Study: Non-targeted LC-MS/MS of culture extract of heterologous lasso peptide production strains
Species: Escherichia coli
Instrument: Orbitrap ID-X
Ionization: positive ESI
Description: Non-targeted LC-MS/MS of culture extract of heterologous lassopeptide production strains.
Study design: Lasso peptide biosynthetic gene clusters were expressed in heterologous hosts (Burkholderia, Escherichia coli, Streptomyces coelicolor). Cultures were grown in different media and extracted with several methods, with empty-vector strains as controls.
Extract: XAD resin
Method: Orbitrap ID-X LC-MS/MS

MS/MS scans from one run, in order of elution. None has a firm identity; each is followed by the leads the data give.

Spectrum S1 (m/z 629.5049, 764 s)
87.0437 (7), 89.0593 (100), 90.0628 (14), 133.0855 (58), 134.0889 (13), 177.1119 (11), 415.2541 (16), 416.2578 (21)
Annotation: Tentatively CCCCCCCCCCCCCCOCCOCCOCCOCCOCCOCCOCCOCCOCCO or a related isomer (C32H66O10, [M+NH4]+). Class: Organooxygen compounds. What was isolated is the M+1 isotope of that ion. (p = 0.58)

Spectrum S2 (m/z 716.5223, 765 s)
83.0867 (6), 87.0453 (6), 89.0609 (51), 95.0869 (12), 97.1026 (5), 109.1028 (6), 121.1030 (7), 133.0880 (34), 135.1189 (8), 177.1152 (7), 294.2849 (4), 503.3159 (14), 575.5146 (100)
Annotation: Likely formula C39H74NO8P ([M+H]+, ion C39H75NO8P+). (p = 0.77).
Peaks:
  575.5146 C34H72O4P+

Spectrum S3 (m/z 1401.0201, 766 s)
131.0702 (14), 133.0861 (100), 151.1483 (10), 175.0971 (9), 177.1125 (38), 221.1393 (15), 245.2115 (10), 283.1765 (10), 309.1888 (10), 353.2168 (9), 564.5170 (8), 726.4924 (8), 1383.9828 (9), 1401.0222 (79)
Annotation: By mass alone: 151.1483 C11H19+, 131.0702 C6H11O3+. Formula: undetermined. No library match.

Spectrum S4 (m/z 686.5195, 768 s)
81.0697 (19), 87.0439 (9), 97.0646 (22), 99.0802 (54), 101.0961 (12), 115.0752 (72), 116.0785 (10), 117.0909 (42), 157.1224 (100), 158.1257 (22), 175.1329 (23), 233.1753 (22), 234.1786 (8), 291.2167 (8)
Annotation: By mass alone: 157.1224 C9H17O2+, 117.0909 C6H13O2+, 115.0752 C6H11O2+, 101.0961 C6H13O+, 87.0439 C4H7O2+, 81.0697 C6H9+. Candidate ion formulas, none certain: C38H72NO9+ (82% of fragment height). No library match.

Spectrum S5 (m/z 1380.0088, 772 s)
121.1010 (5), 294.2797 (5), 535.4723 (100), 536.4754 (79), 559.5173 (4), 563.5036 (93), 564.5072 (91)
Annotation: Tentative composition C74H145N2O16P2+. This ion alone may not settle the call. Some main peaks are unassigned, so the spectrum may be mixed.

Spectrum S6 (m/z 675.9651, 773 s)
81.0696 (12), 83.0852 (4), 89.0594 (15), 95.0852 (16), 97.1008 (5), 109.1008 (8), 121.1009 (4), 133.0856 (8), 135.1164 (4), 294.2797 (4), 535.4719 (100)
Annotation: By mass alone: 109.1008 C8H13+, 95.0852 C7H11+, 89.0594 C4H9O2+, 81.0696 C6H9+. Formula: undetermined. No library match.

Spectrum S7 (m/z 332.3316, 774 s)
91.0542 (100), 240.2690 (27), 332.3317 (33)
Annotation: Tentatively Benzyl-dimethyl-tetradecylammonium, CCCCCCCCCCCCCC[N+](C)(C)Cc1ccccc1 or a related isomer (C23H42N, [M]+). (p = 0.67).
Peaks:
  91.0542 C7H7+
  240.2690 C16H34N+
  332.3317 C23H42N+ (precursor)
Chance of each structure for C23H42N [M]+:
  Benzyl-dimethyl-tetradecylammonium, CCCCCCCCCCCCCC[N+](C)(C)Cc1ccccc1 32%
  none of these 68%

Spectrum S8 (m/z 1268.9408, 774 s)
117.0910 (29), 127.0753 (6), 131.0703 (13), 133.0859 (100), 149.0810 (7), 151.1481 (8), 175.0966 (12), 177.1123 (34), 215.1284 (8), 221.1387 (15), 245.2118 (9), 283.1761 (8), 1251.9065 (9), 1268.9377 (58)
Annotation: By mass alone: 151.1481 C11H19+, 131.0703 C6H11O3+, 127.0753 C7H11O2+, 117.0910 C6H13O2+. Formula: undetermined. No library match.

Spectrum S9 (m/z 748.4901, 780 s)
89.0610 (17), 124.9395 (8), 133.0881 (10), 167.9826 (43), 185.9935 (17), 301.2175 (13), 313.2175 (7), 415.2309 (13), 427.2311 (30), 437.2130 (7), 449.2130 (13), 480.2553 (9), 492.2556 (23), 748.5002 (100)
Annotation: Candidate ion formulas, none certain: C40H72NNaO8P+ (80% of fragment height). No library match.

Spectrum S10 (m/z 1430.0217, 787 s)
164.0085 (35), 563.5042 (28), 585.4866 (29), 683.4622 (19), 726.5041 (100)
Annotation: Tentative composition C76H148N2NaO16P2+. Some main peaks are unassigned, so the spectrum may be mixed.

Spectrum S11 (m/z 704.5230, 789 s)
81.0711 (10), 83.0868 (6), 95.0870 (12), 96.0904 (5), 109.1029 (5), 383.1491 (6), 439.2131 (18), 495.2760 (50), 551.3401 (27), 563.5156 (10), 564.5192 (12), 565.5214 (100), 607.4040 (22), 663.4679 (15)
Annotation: Tentative composition C38H75NO8P+.

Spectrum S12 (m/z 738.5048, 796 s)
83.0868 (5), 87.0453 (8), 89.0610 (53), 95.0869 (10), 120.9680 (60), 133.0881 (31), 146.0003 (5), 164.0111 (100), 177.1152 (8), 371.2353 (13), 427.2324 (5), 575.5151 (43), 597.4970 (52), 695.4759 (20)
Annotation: Likely formula C39H74NO8P ([M+Na]+, ion C39H74NNaO8P+). (p = 0.76).
Peaks:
  120.9680 C2H2O4P+
  146.0003 C4H5NO3P+
  575.5151 C34H72O4P+
  597.4970 C34H71NaO4P+

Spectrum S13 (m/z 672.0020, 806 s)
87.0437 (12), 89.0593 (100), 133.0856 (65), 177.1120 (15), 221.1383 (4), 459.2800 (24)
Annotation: By mass alone: 89.0593 C4H9O2+, 87.0437 C4H7O2+. Commonly read as 89.0593 (polyethylene glycol unit), though other structures fit. Formula: undetermined. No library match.

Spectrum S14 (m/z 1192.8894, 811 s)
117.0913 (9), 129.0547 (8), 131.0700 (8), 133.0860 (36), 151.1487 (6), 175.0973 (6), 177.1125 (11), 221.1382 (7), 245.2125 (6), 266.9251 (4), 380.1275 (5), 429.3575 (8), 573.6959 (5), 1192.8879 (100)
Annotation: By mass alone: 151.1487 C11H19+, 129.0547 C6H9O3+, 117.0913 C6H13O2+. Formula: undetermined. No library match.

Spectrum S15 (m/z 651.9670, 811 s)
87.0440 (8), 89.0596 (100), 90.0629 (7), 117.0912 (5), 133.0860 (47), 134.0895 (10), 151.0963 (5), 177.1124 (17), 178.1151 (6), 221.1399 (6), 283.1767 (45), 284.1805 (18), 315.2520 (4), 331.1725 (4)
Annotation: By mass alone: 89.0596 C4H9O2+, 87.0440 C4H7O2+. Commonly read as 89.0596 (polyethylene glycol unit), though other structures fit. Formula: undetermined. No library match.
